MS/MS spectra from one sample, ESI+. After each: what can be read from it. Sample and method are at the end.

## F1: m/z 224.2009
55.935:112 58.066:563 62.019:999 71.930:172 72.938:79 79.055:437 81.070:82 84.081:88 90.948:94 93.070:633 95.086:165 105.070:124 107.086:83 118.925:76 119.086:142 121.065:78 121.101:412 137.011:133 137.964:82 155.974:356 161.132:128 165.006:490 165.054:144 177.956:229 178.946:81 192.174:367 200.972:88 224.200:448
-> Fragments with one fitting formula: 107.086 C8H11+, 95.086 C7H11+, 93.070 C7H9+, 84.081 C5H10N+, 81.070 C6H9+, 79.055 C6H7+, 58.066 C3H8N+. No formula scored well. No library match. Observed at 203 s.

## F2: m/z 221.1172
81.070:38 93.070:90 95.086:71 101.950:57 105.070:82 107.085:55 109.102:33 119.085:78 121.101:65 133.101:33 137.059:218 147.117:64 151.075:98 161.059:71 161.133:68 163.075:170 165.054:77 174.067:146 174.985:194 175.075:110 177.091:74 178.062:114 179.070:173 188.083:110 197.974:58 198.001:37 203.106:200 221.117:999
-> Fragments with one fitting formula: 161.133 C12H17+, 147.117 C11H15+, 119.085 C9H11+, 109.102 C8H13+, 107.085 C8H11+, 105.070 C8H9+, 95.086 C7H11+, 93.070 C7H9+, 81.070 C6H9+. No formula scored well. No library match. Observed at 203 s.

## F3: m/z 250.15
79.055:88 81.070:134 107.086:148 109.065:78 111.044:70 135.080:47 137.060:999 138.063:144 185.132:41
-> No formula scored well. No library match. Observed at 207 s.

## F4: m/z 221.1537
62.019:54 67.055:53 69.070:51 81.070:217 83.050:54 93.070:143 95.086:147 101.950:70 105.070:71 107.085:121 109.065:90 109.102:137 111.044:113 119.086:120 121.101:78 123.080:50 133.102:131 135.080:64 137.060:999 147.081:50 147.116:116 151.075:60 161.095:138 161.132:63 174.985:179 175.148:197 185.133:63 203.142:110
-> Fragments with one fitting formula: 161.132 C12H17+, 135.080 C9H11O+, 133.102 C10H13+, 123.080 C8H11O+, 119.086 C9H11+, 111.044 C6H7O2+, 109.102 C8H13+, 109.065 C7H9O+, 107.085 C8H11+, 105.070 C8H9+, 95.086 C7H11+, 93.070 C7H9+, 83.050 C5H7O+, 81.070 C6H9+, 69.070 C5H9+, 67.055 C5H7+. No formula scored well. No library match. Observed at 207 s.

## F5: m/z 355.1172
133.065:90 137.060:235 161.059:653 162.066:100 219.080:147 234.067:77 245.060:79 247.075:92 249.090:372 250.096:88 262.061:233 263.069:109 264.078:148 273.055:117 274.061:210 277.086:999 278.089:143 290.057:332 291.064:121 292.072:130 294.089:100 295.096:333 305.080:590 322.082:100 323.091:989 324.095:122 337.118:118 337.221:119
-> No formula scored well. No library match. Observed at 207 s.

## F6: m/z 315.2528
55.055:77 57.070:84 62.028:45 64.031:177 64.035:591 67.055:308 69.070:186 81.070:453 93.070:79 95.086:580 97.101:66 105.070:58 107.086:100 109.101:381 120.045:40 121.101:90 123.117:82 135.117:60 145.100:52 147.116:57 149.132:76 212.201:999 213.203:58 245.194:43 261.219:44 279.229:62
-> Fragments with one fitting formula: 123.117 C9H15+, 109.101 C8H13+, 107.086 C8H11+, 105.070 C8H9+, 97.101 C7H13+, 95.086 C7H11+, 93.070 C7H9+, 81.070 C6H9+, 69.070 C5H9+, 67.055 C5H7+, 57.070 C4H9+, 55.055 C4H7+. No formula scored well. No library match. Observed at 208 s.

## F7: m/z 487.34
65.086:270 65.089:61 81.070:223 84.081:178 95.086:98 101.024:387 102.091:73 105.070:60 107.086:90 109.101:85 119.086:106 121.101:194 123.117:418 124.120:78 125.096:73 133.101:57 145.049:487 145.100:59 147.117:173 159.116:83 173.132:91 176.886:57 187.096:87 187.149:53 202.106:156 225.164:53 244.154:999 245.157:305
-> Fragments with one fitting formula: 147.117 C11H15+, 133.101 C10H13+, 125.096 C8H13O+, 123.117 C9H15+, 119.086 C9H11+, 109.101 C8H13+, 107.086 C8H11+, 105.070 C8H9+, 102.091 C5H12NO+, 101.024 C4H5O3+, 95.086 C7H11+, 84.081 C5H10N+, 81.070 C6H9+. No formula scored well. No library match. Observed at 211 s.

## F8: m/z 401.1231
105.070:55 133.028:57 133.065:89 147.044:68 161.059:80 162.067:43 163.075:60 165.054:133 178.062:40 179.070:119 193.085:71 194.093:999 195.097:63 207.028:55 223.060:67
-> Fragments with one fitting formula: 133.065 C9H9O+, 105.070 C8H9+. No formula scored well. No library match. Observed at 218 s.

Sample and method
Sample origin: Euphorbiaceae
MS platform: Q-Exactive Plus
Preparation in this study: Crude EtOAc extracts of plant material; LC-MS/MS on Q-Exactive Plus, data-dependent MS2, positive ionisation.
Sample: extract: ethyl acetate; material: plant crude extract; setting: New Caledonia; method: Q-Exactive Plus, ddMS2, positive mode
Title: New Caledonian Euphorbiaceae part2
Repository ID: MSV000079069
